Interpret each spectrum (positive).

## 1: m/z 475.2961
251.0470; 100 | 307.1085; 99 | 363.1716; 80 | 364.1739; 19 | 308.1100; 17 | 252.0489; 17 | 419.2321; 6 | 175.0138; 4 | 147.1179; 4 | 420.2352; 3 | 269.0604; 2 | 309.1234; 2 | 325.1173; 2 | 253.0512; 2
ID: Tentatively bis(2,4-ditert-butylphenyl) hydrogen phosphate, CC(C)(C)c1ccc(OP(=O)(O)Oc2ccc(C(C)(C)C)cc2C(C)(C)C)c(C(C)(C)C)c1 (C28H43O4P, [M+H]+). Class: Organic phosphoric acids and derivatives. Confidence 0.57. Observed at 8.0 min.
Chance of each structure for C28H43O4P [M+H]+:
- bis(2,4-ditert-butylphenyl) hydrogen phosphate, CC(C)(C)c1ccc(OP(=O)(O)Oc2ccc(C(C)(C)C)cc2C(C)(C)C)c(C(C)(C)C)c1 (57%)
- something else (43%)

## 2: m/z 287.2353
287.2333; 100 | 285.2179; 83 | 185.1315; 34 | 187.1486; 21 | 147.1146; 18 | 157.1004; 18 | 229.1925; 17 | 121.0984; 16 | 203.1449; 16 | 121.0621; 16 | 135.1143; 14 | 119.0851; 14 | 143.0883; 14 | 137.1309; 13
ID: Unassigned. Observed at 10.0 min.

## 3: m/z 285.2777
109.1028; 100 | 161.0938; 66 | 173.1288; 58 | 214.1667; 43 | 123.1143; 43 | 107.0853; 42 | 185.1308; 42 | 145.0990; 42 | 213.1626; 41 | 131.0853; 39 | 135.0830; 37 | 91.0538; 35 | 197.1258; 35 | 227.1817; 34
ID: Ion formula probably C18H37O2+. A better scan would help confirm this. Some main peaks are unassigned, so the spectrum may be mixed. Observed at 9.2 min.

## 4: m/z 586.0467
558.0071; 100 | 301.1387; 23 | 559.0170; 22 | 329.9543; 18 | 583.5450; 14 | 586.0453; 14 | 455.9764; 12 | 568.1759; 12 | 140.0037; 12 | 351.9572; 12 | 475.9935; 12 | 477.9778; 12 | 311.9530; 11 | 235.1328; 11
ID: Formula candidates: C15H23N3NaO16P2+ (86% of fragment height). Observed at 8.9 min.

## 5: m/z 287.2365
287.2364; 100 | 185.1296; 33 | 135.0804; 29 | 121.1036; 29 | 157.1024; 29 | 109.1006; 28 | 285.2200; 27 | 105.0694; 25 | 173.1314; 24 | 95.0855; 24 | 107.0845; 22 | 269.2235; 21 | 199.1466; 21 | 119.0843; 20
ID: C20H31O+; most likely C20H30O as [M+H]+. No structure assigned. Confidence 0.84. Observed at 8.4 min.

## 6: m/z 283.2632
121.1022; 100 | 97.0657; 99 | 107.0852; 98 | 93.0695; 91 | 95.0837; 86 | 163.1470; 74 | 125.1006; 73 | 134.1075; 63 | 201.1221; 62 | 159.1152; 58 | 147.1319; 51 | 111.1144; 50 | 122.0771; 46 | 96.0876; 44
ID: Fragment formulas: 121.1022 C9H13+, 97.0657 C6H9O+. Ion formula probably C18H35O2+. Some main peaks are unassigned, so the spectrum may be mixed. Observed at 8.0 min.

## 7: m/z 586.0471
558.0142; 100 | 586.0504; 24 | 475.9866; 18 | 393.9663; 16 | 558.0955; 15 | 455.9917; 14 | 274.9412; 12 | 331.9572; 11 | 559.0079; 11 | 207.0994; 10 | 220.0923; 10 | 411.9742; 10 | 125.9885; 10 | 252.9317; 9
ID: Precursor loses C2H4 to 558.0142. Observed at 9.1 min.

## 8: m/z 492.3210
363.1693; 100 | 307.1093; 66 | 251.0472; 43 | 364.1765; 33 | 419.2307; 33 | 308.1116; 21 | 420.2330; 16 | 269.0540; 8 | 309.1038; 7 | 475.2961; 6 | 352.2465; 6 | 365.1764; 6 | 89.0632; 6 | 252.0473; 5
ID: Fragment formulas: 419.2307 C24H36O4P+, 363.1693 C20H28O4P+, 307.1093 C16H20O4P+. Tentatively bis(2,4-ditert-butylphenyl) hydrogen phosphate, CC(C)(C)c1ccc(OP(=O)(O)Oc2ccc(C(C)(C)C)cc2C(C)(C)C)c(C(C)(C)C)c1 (C28H43O4P, [M+NH4]+). Class: Organic phosphoric acids and derivatives. Confidence 0.60. Observed at 8.1 min.
Chance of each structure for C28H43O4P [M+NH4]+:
- bis(2,4-ditert-butylphenyl) hydrogen phosphate, CC(C)(C)c1ccc(OP(=O)(O)Oc2ccc(C(C)(C)C)cc2C(C)(C)C)c(C(C)(C)C)c1 (60%)
- bis(2,6-ditert-butylphenyl) hydrogen phosphate, CC(C)(C)c1cccc(C(C)(C)C)c1OP(=O)(O)Oc1c(C(C)(C)C)cccc1C(C)(C)C (4%)
- bis(3,5-ditert-butylphenyl) hydrogen phosphate, CC(C)(C)c1cc(OP(=O)(O)Oc2cc(C(C)(C)C)cc(C(C)(C)C)c2)cc(C(C)(C)C)c1 (3%)
- something else (33%)

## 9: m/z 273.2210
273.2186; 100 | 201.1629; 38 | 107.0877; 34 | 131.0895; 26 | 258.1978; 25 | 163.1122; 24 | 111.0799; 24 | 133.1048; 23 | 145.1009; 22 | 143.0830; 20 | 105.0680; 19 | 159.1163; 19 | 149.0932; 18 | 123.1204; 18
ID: Ion formula C19H29O+; adduct and structure open. Observed at 8.3 min.

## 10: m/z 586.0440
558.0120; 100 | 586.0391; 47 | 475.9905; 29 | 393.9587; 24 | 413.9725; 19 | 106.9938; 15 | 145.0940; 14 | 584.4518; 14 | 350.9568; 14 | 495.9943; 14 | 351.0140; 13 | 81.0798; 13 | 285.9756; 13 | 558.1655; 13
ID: Precursor loses C2H4 to 558.0120. Observed at 9.8 min.

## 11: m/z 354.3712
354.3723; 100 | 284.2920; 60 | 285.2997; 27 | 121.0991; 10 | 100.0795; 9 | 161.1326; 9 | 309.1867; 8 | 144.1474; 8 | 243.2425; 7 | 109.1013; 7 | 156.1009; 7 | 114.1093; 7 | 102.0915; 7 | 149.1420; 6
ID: Fragment formulas: 284.2920 C18H38NO+, 109.1013 C8H13+, 102.0915 C5H12NO+. C23H48NO+; most likely C23H47NO as [M+H]+. No structure assigned. Confidence 0.77. Observed at 9.9 min.
Chance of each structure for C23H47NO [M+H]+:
- amylamine-C18:0, CCCCCCCCCCCCCCCCCC(=O)NCCCCC (9%)
- N-(3-methylbutyl)octadecanamide, CCCCCCCCCCCCCCCCCC(=O)NCCC(C)C (6%)
- something else (85%)

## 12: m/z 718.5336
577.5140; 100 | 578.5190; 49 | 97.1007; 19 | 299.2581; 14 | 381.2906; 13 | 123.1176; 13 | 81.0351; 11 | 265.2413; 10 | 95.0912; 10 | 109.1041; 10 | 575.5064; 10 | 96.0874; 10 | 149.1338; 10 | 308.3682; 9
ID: Precursor loses C2H8NO4P to 577.5140. Fragment formulas: 299.2581 C18H35O3+, 123.1176 C9H15+, 97.1007 C7H13+, 81.0351 C5H5O+. Ion formula probably C39H77NO8P+. Class: Glycerophospholipids. Confidence 0.81. Observed at 9.1 min.

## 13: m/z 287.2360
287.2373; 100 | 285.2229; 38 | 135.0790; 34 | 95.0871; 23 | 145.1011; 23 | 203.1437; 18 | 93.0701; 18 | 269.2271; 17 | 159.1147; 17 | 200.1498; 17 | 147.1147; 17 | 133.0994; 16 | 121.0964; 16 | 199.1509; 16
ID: Precursor loses H2O to 269.2271. Fragments: 269.2271 C20H29+, 203.1437 C14H19O+, 145.1011 C11H13+, 135.0790 C9H11O+, 95.0871 C7H11+, 93.0701 C7H9+. Ion formula C20H31O+; adduct and structure open. Observed at 8.2 min.

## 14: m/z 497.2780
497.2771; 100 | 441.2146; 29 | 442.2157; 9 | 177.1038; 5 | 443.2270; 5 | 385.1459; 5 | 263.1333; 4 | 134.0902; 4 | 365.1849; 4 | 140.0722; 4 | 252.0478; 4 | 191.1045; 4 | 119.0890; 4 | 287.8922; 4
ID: Precursor loses C4H8 to 441.2146. Ion formula C28H43NaO4P+; adduct and structure open. Another ion of the same compound would help confirm this. Observed at 8.0 min.

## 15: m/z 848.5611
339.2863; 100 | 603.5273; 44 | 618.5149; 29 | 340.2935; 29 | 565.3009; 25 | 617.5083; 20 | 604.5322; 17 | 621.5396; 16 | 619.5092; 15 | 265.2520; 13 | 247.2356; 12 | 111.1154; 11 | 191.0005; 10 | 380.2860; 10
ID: Low-mass fragments fit 111.1154 C8H15+. Observed at 8.5 min.

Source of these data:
Source given for the study: environmental samples
Mass spectrometer: maXis
Preparation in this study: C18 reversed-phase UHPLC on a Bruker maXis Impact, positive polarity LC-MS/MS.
Setting: cave
Material: bacterial isolate
Data set: Cave Bacteria Metabolic Profiling
Accession: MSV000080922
